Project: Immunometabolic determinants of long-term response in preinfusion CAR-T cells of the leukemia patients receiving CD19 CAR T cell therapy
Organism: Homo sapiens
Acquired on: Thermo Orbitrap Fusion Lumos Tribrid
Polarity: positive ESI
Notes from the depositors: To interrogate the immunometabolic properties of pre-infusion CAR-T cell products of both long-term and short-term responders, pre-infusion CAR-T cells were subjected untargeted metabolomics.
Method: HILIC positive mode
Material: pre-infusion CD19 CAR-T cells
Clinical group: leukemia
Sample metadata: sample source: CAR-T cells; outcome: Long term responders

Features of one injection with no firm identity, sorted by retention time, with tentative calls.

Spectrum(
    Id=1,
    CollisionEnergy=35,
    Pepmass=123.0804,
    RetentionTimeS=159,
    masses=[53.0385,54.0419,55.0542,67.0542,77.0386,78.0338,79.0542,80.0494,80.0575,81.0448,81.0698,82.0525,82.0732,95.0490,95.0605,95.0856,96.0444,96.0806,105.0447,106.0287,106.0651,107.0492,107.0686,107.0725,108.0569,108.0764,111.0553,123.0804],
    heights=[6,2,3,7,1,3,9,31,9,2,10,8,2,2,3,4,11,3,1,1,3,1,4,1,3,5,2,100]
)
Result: Ion C8H11O+, likely [M+H]+ of C8H10O; structure open. The spectrum may be mixed.

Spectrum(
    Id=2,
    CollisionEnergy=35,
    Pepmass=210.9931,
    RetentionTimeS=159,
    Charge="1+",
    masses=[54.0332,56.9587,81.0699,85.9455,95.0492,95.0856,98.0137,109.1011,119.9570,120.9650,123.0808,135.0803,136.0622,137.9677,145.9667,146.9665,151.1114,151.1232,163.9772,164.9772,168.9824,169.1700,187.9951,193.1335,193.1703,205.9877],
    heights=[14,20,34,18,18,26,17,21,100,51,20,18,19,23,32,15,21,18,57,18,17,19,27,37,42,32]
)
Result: Reads as inorganic or metal-containing ion. Estimated probability 0.80.

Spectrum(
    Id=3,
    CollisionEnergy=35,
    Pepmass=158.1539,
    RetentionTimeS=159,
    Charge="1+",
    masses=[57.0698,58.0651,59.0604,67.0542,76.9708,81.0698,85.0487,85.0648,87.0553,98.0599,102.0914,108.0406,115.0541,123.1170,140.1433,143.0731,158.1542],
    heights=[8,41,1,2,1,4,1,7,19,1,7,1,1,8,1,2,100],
    label=["C4H9+","C3H8N+","","C5H7+ (loss of C4H13NO)","","C6H9+ (loss of C3H11NO)","","C5H9O+ (loss of C4H11N)","","","C5H12NO+ (loss of C4H8)","","","C9H15+ (loss of H2O + NH3)","","","C9H20NO+ precursor"]
)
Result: Tentatively 2,2,6,6-Tetramethyl-4-piperidinol, CC1(C)CC(O)CC(C)(C)N1 (C9H19NO, [M+H]+). Estimated probability 0.55.
Chance of each structure for C9H19NO [M+H]+: 55% 2,2,6,6-Tetramethyl-4-piperidinol, CC1(C)CC(O)CC(C)(C)N1; 45% not listed

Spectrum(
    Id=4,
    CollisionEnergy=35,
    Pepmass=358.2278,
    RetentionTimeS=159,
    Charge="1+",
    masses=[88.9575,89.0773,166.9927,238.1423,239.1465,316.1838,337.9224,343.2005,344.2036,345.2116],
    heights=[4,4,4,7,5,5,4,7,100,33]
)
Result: Ion formula probably C24H28N3+. A better scan would help confirm this. Much of the strong signal is not assigned to this ion.

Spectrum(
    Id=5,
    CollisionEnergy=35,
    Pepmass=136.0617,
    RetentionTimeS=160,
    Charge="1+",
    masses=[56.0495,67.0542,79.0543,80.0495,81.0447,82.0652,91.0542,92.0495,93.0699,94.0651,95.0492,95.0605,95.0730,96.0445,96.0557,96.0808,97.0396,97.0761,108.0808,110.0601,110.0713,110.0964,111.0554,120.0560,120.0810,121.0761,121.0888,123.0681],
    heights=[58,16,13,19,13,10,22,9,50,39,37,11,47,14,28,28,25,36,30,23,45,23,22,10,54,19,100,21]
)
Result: The ion is C5H6N5+. A better scan would help confirm this. Much of the strong signal is not assigned to this ion.

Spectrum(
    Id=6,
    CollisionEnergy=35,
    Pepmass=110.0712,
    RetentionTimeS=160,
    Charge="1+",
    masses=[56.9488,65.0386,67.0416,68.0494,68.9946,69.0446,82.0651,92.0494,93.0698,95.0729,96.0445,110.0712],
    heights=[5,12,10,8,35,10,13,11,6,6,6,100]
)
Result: The ion is C5H8N3+. A better scan would help confirm this.

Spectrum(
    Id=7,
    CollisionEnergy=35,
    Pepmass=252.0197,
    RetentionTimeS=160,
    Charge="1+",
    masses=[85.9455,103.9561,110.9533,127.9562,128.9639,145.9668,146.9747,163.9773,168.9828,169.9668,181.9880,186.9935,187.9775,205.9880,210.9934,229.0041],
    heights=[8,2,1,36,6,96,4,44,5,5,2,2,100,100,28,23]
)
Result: Reads as inorganic or metal-containing ion. Estimated probability 0.80.

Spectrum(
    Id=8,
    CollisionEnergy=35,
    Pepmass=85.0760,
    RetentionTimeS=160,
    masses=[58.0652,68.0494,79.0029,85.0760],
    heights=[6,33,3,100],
    label=["C3H8N+ (loss of HCN)","C4H6N+ (loss of NH3)","","C4H9N2+ precursor"]
)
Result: Ion C4H9N2+, likely [M+H]+ of C4H8N2; structure open. Estimated probability 0.73.

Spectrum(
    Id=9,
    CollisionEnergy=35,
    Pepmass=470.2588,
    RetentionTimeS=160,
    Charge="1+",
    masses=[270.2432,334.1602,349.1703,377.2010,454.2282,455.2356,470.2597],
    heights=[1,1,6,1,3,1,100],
    label=["","","C25H21N2+","C27H25N2+ (loss of C6H7N)","C32H28N3+ (loss of CH4)","C32H29N3+•","C33H32N3+ precursor"]
)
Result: [M]+ of C33H32N3; a weak lead is victoria blue B, CN(C)c1ccc(C(=C2C=CC(=[N+](C)C)C=C2)c2ccc(Nc3ccccc3)c3ccccc23)cc1 or something close to it. Estimated probability 0.51.
Chance of each structure for C33H32N3 [M]+: 44% victoria blue B, CN(C)c1ccc(C(=C2C=CC(=[N+](C)C)C=C2)c2ccc(Nc3ccccc3)c3ccccc23)cc1; 56% not listed

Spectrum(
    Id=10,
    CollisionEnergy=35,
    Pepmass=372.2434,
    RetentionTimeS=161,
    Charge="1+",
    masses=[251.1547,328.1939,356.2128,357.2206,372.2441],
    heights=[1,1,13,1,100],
    label=["C17H19N2+","","C24H26N3+ (loss of CH4)","C24H27N3+•","C25H30N3+ precursor"]
)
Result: Likely Gentian violet cation, CN(C)c1ccc(C(=C2C=CC(=[N+](C)C)C=C2)c2ccc(N(C)C)cc2)cc1 (C25H30N3, [M]+). Estimated probability 0.89.
Chance of each structure: 89% Gentian violet cation, CN(C)c1ccc(C(=C2C=CC(=[N+](C)C)C=C2)c2ccc(N(C)C)cc2)cc1 as [M]+; 4% methylrosaniline, CN(C)c1ccc(C(O)(c2ccc(N(C)C)cc2)c2ccc(N(C)C)cc2)cc1 as [M+H-H2O]+; 7% not listed

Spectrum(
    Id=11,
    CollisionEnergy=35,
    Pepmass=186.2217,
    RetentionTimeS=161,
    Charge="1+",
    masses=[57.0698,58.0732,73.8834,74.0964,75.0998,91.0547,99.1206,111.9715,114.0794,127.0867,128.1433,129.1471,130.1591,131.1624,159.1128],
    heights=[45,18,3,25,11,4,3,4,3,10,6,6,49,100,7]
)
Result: The ion is C12H28N+. Much of the strong signal is not assigned to this ion.

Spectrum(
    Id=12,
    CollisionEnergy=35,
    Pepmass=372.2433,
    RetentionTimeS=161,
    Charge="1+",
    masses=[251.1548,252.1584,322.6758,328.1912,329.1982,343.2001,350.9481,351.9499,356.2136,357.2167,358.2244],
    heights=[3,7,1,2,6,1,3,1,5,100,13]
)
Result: The ion is C25H30N3+.

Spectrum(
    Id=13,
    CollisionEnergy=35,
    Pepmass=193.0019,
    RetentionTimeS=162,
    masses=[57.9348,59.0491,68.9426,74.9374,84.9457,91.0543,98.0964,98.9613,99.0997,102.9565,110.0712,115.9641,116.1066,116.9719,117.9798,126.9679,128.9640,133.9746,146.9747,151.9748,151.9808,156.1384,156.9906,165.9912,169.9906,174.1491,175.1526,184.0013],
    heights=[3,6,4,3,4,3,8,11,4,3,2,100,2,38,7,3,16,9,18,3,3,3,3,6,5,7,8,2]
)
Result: Reads as inorganic or metal-containing ion. Estimated probability 0.80.

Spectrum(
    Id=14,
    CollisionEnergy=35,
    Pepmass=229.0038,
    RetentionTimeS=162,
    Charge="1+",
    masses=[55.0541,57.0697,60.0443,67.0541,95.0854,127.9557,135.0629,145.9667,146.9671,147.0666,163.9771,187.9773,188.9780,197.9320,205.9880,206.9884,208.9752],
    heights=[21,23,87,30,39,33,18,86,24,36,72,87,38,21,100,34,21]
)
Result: Reads as inorganic or metal-containing ion. A better scan would help confirm this. Estimated probability 0.78.

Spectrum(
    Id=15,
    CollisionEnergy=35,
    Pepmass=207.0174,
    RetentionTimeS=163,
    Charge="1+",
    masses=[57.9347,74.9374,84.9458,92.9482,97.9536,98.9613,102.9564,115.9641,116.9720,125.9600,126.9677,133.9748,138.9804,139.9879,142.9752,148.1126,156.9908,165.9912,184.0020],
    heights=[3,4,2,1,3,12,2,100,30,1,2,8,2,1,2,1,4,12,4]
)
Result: Reads as inorganic or metal-containing ion. Estimated probability 0.80.

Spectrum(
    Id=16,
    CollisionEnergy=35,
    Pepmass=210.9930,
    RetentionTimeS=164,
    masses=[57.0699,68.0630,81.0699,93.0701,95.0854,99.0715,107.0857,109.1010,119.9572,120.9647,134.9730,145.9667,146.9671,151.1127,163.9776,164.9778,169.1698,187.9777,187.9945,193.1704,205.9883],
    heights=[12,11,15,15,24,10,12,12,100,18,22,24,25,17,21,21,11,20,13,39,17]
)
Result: Reads as inorganic or metal-containing ion. Estimated probability 0.80.

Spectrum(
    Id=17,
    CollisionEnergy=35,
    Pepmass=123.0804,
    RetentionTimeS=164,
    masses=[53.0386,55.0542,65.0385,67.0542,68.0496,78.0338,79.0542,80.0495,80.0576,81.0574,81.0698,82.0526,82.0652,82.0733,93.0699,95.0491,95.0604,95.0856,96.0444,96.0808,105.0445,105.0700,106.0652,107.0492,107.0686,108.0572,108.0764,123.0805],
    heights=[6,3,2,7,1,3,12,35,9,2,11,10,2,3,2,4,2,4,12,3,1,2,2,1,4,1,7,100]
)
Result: Ion C8H11O+, likely [M+H]+ of C8H10O; structure open. The spectrum may be mixed.

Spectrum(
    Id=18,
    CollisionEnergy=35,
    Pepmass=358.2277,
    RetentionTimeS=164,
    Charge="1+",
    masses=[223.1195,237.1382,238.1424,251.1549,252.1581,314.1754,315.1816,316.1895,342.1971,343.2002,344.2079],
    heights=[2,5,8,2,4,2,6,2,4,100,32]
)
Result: Ion formula probably C24H28N3+. Much of the strong signal is not assigned to this ion.

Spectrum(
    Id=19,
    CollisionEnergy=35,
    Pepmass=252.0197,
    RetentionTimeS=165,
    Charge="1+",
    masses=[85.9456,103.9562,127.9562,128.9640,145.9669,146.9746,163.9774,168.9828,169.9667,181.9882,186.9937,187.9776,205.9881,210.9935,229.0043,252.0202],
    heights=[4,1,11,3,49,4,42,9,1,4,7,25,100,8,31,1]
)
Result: Reads as inorganic or metal-containing ion. Estimated probability 0.80.
